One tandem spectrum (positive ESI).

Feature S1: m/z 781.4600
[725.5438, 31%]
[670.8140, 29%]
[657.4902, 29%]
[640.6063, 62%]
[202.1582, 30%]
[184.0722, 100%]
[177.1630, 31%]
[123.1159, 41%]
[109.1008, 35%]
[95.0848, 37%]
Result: By mass alone: 123.1159 C9H15+, 109.1008 C8H13+, 95.0848 C7H11+. tR 65.0 min.

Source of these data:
Organism or sample type: Homo sapiens
Mass spectrometer: LTQ Orbitrap Velos
Treatment: icMERS-CoV infection
Material: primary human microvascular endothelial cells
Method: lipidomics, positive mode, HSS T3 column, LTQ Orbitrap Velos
Extract: MPLEx chloroform phase (lipids)
Time: 48 h
Study: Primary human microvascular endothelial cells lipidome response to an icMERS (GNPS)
Keywords: omics, lipidomics, MERS-CoV
